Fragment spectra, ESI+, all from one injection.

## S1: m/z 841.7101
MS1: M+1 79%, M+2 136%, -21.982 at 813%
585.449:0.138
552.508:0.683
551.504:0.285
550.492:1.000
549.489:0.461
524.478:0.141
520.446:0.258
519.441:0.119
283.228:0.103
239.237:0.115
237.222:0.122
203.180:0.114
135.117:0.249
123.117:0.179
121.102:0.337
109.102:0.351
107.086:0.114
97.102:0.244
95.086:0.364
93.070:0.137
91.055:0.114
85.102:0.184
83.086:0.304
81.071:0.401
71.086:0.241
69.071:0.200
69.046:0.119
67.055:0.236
The ion is C53H94NO6+. Likely class: Glycerolipids. What was isolated is the M+1 isotope of that ion. Retention time: 1023 s. Collision energy 27.5.

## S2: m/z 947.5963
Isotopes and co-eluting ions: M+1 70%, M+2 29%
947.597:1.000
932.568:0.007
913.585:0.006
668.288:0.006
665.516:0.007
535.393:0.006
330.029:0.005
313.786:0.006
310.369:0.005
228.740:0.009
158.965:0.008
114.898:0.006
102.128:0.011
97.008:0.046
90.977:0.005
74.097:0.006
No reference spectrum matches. No confident formula. Fragments with one fitting formula: 102.128 C6H16N+, 74.097 C4H12N+. Retention time: 1015 s. Collision energy 27.5.

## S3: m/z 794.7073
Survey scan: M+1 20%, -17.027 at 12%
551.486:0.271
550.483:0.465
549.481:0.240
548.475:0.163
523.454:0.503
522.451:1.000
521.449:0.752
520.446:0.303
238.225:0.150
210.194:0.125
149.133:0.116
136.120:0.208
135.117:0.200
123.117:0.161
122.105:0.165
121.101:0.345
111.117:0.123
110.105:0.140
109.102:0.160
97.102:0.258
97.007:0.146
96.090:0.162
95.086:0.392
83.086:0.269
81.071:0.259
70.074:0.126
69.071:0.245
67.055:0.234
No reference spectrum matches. No confident formula. Fragments with one fitting formula: 149.133 C11H17+, 135.117 C10H15+, 123.117 C9H15+, 121.101 C9H13+, 111.117 C8H15+, 109.102 C8H13+, 97.102 C7H13+, 95.086 C7H11+, 83.086 C6H11+, 81.071 C6H9+, 69.071 C5H9+, 67.055 C5H7+. Retention time: 1025 s. Collision energy 27.5.

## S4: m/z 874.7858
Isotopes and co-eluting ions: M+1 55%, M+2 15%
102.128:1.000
Ion formula probably C55H104NO6+. Retention time: 1022 s. Collision energy 27.5.

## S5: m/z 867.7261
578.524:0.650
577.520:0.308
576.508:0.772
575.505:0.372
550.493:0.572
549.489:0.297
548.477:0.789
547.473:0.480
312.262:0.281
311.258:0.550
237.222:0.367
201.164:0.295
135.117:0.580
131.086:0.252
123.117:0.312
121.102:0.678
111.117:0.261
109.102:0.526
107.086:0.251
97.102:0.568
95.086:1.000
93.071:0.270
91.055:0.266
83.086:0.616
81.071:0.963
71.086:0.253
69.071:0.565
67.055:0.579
Ion formula probably C55H96NO6+. The spectrum may be mixed. Retention time: 1027 s. Collision energy 27.5.

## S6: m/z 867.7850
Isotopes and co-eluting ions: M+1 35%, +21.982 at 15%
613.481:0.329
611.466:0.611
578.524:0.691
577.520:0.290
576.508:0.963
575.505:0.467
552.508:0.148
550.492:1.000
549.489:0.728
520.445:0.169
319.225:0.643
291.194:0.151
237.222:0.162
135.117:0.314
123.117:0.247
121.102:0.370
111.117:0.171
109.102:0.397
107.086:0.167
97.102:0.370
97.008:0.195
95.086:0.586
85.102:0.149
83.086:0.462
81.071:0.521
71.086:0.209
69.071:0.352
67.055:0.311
The ion is C53H104NO7+. What was isolated is the M+1 isotope of that ion. Retention time: 1010 s. Collision energy 27.5.

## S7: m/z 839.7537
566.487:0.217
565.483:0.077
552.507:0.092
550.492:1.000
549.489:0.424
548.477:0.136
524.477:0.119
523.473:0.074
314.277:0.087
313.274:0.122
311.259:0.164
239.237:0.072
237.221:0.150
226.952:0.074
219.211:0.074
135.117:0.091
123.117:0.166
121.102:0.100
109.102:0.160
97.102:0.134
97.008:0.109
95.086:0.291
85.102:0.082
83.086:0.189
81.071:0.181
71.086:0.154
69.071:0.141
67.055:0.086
The ion is C51H100NO7+. What was isolated is the M+1 isotope of that ion. Retention time: 1020 s. Collision energy 27.5.

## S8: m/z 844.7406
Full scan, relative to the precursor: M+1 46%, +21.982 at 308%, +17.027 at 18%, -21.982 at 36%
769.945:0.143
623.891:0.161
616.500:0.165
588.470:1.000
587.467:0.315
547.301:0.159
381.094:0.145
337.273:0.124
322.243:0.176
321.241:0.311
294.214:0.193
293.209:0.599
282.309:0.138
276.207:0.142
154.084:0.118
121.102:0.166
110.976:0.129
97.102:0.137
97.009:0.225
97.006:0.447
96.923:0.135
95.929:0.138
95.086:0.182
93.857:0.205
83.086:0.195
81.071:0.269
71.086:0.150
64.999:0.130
Ion formula probably C53H98NO6+. Retention time: 1036 s. Collision energy 27.5.

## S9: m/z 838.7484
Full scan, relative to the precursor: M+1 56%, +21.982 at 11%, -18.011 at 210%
770.636:0.433
577.519:0.078 (C37H69O4+)
565.484:0.394 (C35H65O5+)
551.505:0.227 (C35H67O4+)
549.489:1.000 (C35H65O4+)
547.474:0.227
523.473:0.117 (C33H63O4+)
362.926:0.103
313.274:0.178 (C19H37O3+)
311.259:0.137 (C19H35O3+)
239.238:0.096 (C16H31O+)
237.222:0.099 (C16H29O+)
226.952:0.461
137.133:0.078 (C10H17+)
135.117:0.128 (C10H15+)
123.117:0.117 (C9H15+)
121.102:0.132 (C9H13+)
111.117:0.100 (C8H15+)
109.102:0.200 (C8H13+)
97.102:0.139 (C7H13+)
97.008:0.130
95.086:0.311 (C7H11+)
85.102:0.111 (C6H13+)
83.086:0.209 (C6H11+)
81.071:0.220 (C6H9+)
71.086:0.192 (C5H11+)
69.071:0.155 (C5H9+)
67.055:0.084 (C5H7+)
Ion formula probably C51H100NO7+. Retention time: 1027 s. Collision energy 27.5.

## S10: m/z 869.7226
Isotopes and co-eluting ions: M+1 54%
869.722:1.000 (C53H98NaO7+ (precursor))
615.496:0.049 (C37H68NaO5+)
613.481:0.289 (C37H66NaO5+)
598.492:0.090
597.488:0.032 (C37H66NaO4+)
587.465:0.062 (C35H64NaO5+)
578.523:0.057
577.519:0.037 (C35H70NaO4+)
552.508:0.041
520.445:0.043
321.240:0.117 (C18H34NaO3+)
319.225:0.060 (C18H32NaO3+)
293.209:0.120 (C16H30NaO3+)
237.222:0.035 (C16H29O+)
135.117:0.069 (C10H15+)
123.117:0.050 (C9H15+)
121.102:0.090 (C9H13+)
109.102:0.099 (C8H13+)
107.086:0.044 (C8H11+)
97.102:0.061 (C7H13+)
95.086:0.152 (C7H11+)
93.071:0.038 (C7H9+)
91.055:0.031 (C7H7+)
83.086:0.076 (C6H11+)
81.071:0.152 (C6H9+)
71.086:0.036 (C5H11+)
69.071:0.075 (C5H9+)
67.055:0.060 (C5H7+)
Ion formula probably C53H98NaO7+. Retention time: 1057 s. Collision energy 27.5.

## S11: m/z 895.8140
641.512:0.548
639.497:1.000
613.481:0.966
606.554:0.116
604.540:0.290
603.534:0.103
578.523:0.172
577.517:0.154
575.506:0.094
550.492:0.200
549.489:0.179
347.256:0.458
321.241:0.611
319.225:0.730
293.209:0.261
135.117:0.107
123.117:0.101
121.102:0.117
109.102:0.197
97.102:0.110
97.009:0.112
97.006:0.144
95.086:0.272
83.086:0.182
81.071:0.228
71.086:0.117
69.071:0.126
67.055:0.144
Ion formula probably C55H108NO7+. What was isolated is the M+1 isotope of that ion. The spectrum may be mixed. Retention time: 1017 s. Collision energy 27.5.

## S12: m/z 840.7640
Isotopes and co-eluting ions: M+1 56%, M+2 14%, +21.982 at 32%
551.504:0.758 (C35H67O4+)
549.489:1.000
523.473:0.074 (C33H63O4+)
519.443:0.108
313.274:0.077 (C19H37O3+)
311.258:0.065 (C19H35O3+)
239.238:0.097 (C16H31O+)
237.222:0.088 (C16H29O+)
149.133:0.051 (C11H17+)
137.133:0.062 (C10H17+)
135.117:0.092 (C10H15+)
123.117:0.114 (C9H15+)
121.102:0.122 (C9H13+)
119.086:0.047 (C9H11+)
111.117:0.072 (C8H15+)
109.102:0.165 (C8H13+)
107.086:0.058 (C8H11+)
97.102:0.169 (C7H13+)
97.008:0.073
95.086:0.257 (C7H11+)
93.070:0.045 (C7H9+)
85.102:0.109 (C6H13+)
83.086:0.191 (C6H11+)
81.071:0.218 (C6H9+)
71.086:0.165 (C5H11+)
69.071:0.111 (C5H9+)
67.055:0.124 (C5H7+)
61.054:0.045
The ion is C51H102NO7+. Retention time: 1027 s. Collision energy 27.5.

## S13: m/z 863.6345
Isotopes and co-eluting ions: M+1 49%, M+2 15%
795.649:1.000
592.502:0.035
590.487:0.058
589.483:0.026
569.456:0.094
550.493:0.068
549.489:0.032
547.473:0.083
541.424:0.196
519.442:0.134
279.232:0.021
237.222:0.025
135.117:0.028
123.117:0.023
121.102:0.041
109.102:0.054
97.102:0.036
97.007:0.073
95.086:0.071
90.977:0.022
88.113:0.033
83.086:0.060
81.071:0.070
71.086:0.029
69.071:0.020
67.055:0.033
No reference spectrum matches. No confident formula. Fragments with one fitting formula: 109.102 C8H13+, 95.086 C7H11+, 83.086 C6H11+, 81.071 C6H9+. Retention time: 1023 s. Collision energy 27.5.

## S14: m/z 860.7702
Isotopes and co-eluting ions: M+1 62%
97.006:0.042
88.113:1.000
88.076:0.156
Ion formula probably C54H102NO6+. Retention time: 1025 s. Collision energy 27.5.

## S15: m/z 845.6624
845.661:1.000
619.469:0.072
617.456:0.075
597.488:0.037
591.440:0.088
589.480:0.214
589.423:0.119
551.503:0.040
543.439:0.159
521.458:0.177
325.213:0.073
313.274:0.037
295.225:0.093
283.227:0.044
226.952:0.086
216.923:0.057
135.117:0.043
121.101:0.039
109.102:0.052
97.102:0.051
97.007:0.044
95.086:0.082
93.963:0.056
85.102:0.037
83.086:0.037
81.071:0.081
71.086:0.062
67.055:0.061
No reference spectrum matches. No confident formula. Fragments with one fitting formula: 135.117 C10H15+, 121.101 C9H13+, 109.102 C8H13+, 97.102 C7H13+, 95.086 C7H11+, 85.102 C6H13+, 83.086 C6H11+, 81.071 C6H9+, 71.086 C5H11+, 67.055 C5H7+. The spectrum may be mixed. Retention time: 1037 s. Collision energy 27.5.

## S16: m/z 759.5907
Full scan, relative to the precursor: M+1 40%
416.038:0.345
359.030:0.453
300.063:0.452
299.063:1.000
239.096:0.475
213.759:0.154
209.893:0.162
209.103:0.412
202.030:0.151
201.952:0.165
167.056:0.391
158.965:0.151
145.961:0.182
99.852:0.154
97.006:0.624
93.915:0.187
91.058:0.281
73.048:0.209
Reads as siloxane background ion. This scan alone may not settle the call. Retention time: 1032 s. Collision energy 27.5.

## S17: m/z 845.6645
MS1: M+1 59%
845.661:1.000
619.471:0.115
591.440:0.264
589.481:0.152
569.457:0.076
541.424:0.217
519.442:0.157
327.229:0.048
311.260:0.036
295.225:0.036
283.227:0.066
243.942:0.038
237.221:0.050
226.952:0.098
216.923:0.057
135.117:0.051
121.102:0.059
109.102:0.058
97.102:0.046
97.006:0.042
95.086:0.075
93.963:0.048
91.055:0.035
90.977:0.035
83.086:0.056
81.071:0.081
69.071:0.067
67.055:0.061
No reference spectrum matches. No confident formula. Fragments with one fitting formula: 135.117 C10H15+, 121.102 C9H13+, 109.102 C8H13+, 97.102 C7H13+, 95.086 C7H11+, 91.055 C7H7+, 83.086 C6H11+, 81.071 C6H9+, 69.071 C5H9+, 67.055 C5H7+. Retention time: 1011 s. Collision energy 27.5.

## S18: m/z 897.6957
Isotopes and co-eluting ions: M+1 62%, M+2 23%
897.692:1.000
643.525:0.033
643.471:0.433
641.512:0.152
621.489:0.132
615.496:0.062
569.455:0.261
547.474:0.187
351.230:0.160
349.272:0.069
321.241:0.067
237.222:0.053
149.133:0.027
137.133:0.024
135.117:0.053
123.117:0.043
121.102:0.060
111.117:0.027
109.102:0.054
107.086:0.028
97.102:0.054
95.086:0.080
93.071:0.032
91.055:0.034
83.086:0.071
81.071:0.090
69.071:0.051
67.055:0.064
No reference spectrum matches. No confident formula. Fragments with one fitting formula: 149.133 C11H17+, 137.133 C10H17+, 135.117 C10H15+, 123.117 C9H15+, 121.102 C9H13+, 111.117 C8H15+, 109.102 C8H13+, 107.086 C8H11+, 97.102 C7H13+, 95.086 C7H11+, 93.071 C7H9+, 91.055 C7H7+, 83.086 C6H11+, 81.071 C6H9+, 69.071 C5H9+, 67.055 C5H7+. Retention time: 1047 s. Collision energy 27.5.

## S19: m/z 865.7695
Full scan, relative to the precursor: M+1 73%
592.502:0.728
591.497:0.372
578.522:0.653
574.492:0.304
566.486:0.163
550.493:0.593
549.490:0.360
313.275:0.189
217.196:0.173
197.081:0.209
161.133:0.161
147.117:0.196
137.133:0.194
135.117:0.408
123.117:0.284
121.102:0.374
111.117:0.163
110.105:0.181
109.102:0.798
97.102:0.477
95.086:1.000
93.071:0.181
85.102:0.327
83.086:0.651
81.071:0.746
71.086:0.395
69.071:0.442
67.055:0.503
Ion formula probably C53H102NO7+. Retention time: 1055 s. Collision energy 27.5.

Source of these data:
Species: Homo sapiens
MS platform: Thermo Q Exactive Orbitrap
Material: Adipocyte spheroids
Time: day 12
Strain: TERT-hWA
Method: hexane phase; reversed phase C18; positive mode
Treatment: adipogenic differentiation cocktail
Extract: hexane phase
Title: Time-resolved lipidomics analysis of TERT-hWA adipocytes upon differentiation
